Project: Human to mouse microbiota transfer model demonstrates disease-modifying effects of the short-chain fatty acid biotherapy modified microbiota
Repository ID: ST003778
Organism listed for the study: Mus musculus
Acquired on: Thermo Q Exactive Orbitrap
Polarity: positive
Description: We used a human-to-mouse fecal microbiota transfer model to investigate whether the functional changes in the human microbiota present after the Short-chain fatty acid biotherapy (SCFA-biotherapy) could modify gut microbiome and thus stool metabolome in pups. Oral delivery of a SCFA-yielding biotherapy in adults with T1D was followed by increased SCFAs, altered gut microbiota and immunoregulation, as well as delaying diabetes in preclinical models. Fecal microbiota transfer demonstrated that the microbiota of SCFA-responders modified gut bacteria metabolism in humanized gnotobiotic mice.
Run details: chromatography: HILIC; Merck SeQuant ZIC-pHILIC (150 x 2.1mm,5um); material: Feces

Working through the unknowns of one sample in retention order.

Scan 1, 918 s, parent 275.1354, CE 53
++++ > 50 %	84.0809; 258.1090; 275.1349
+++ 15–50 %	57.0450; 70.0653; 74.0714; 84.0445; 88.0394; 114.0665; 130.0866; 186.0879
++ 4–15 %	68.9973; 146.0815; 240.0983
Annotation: Mass differences fit NH3 to 258.1090. Fragment formulas: 258.1090 C10H16N3O5+, 84.0809 C5H10N+, 70.0653 C4H8N+. Likely formula C10H18N4O5 ([M+H]+, ion C10H19N4O5+). (p = 0.84) The spectrum may be mixed.

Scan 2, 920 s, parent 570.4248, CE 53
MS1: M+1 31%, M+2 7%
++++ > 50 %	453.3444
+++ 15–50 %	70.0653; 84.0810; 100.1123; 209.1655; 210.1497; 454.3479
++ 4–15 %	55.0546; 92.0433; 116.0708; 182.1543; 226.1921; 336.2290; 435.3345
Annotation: Small ions: 116.0708 C5H10NO2+, 100.1123 C6H14N+, 84.0810 C5H10N+, 70.0653 C4H8N+, 55.0546 C4H7+. Often a marker: 84.0810 (lysine or pipecolate immonium), 70.0653 (proline immonium); isomers are possible.

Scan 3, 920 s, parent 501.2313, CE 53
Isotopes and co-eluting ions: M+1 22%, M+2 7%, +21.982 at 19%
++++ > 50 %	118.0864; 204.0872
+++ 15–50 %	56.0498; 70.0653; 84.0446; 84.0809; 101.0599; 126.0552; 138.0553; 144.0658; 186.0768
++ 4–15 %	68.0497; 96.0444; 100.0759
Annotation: Small ions: 144.0658 C6H10NO3+, 138.0553 C7H8NO2+, 126.0552 C6H8NO2+, 118.0864 C5H12NO2+, 101.0599 C5H9O2+, 84.0809 C5H10N+, 84.0446 C4H6NO+, 70.0653 C4H8N+. Often a marker: 84.0809 (lysine or pipecolate immonium), 84.0446 (glutamate or glutamine fragment), 70.0653 (proline immonium); isomers are possible.

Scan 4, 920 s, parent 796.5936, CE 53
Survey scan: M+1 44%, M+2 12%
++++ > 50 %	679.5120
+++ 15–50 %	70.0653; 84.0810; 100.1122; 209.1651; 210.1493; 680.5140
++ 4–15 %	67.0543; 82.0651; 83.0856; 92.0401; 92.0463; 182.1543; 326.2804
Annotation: Small ions: 100.1122 C6H14N+, 84.0810 C5H10N+, 83.0856 C6H11+, 70.0653 C4H8N+, 67.0543 C5H7+. Often a marker: 84.0810 (lysine or pipecolate immonium), 70.0653 (proline immonium); isomers are possible.

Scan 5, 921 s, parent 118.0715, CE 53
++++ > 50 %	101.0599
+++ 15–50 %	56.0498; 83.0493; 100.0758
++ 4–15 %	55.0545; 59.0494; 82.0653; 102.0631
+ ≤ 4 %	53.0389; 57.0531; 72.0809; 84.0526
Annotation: No confident match or formula. The spectrum may be mixed.

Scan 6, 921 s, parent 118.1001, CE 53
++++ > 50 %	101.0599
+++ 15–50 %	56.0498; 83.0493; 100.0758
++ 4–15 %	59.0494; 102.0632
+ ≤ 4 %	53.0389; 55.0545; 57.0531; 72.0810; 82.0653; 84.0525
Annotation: Small ions: 59.0494 C3H7O+. The spectrum may be mixed.

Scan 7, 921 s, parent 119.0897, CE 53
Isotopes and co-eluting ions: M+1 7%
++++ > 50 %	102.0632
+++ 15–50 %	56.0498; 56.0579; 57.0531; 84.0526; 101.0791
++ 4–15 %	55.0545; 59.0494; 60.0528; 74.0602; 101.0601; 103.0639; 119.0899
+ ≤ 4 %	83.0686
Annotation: Mass differences fit NH3 to 102.0632, H2O to 101.0791, H2O + NH3 to 84.0526.

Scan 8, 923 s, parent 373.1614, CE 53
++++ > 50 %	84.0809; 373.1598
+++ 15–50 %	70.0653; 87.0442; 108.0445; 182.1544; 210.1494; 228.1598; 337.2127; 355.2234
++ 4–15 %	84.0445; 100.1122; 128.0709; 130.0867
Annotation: Small ions: 130.0867 C6H12NO2+, 128.0709 C6H10NO2+, 108.0445 C6H6NO+, 100.1122 C6H14N+, 87.0442 C4H7O2+, 84.0809 C5H10N+, 84.0445 C4H6NO+, 70.0653 C4H8N+. Often a marker: 84.0809 (lysine or pipecolate immonium), 84.0445 (glutamate or glutamine fragment), 70.0653 (proline immonium); isomers are possible. The spectrum may be mixed.

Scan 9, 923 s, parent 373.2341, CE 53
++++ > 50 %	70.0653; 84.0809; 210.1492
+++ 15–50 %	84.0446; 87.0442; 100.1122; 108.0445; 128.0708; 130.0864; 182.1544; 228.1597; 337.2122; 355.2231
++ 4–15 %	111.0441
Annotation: Mass differences fit H2O to 355.2231, 2 H2O to 337.2122. Assigned ions: 355.2231 C18H31N2O5+, 337.2122 C18H29N2O4+, 210.1492 C12H20NO2+, 87.0442 C4H7O2+, 84.0809 C5H10N+, 70.0653 C4H8N+. Likely formula C18H32N2O6 ([M+H]+, ion C18H33N2O6+). (p = 0.78) The spectrum may be mixed.
Candidates for C18H32N2O6 [M+H]+, with the chance of each: 25% O=C(O)CCCCC(=O)NCCCCCCNC(=O)CCCCC(=O)O; 75% not listed

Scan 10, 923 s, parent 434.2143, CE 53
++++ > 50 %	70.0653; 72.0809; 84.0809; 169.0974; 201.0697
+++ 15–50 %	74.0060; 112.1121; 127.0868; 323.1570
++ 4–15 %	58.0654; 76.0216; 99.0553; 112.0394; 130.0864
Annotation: Candidate ion formulas, none certain: C18H32N3O9+ (85% of fragment height). If right, neutral C18H31N3O9, [M+H]+. Under C18H32N3O9+: fragments: 201.0697 C16H9+, 169.0974 C8H13N2O2+, 127.0868 C6H11N2O+, 84.0809 C5H10N+, 72.0809 C4H10N+, 70.0653 C4H8N+. The spectrum may be mixed.

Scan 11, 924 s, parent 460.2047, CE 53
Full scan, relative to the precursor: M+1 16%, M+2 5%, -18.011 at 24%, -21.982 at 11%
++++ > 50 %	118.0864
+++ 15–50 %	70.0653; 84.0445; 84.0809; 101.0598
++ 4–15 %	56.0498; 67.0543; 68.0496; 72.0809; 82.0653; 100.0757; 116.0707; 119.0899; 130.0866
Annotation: Best ion formula, uncertain: C18H30N5O9+. This spectrum alone may not be enough to confirm it. (p = 0.76)

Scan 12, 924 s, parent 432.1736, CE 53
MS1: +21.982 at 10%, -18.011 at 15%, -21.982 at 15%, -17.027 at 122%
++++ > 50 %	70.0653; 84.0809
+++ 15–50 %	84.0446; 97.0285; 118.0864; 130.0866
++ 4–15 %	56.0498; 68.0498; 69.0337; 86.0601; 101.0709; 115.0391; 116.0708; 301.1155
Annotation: Candidate ion formulas, none certain: C16H26N5O9+ (100% of fragment height). If right, neutral C16H25N5O9, [M+H]+. Under C16H26N5O9+: fragment formulas: 84.0809 C5H10N+, 70.0653 C4H8N+.

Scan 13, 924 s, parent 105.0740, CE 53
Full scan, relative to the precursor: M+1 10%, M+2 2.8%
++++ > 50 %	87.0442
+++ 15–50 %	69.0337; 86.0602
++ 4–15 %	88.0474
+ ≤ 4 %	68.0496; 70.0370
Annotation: [M+H]+ of C4H9NO2; best candidate, uncertain: gamma-Aminobutyric acid, NCCCC(=O)O. The selected precursor is its M+1 isotope peak. (p = 0.69)

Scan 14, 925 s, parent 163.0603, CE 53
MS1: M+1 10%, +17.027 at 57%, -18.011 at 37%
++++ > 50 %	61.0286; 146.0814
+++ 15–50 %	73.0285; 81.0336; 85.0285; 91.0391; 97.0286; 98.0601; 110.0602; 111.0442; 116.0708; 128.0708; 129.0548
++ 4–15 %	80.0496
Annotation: Fragments: 91.0391 C3H7O3+, 85.0285 C4H5O2+, 73.0285 C3H5O2+, 61.0286 C2H5O2+. Composition C6H11O5+; not identified further.

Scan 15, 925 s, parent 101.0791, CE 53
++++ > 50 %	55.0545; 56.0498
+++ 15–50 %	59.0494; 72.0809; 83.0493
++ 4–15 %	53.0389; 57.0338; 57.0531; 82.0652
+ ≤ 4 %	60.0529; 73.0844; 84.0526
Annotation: Unassigned. The spectrum may be mixed.
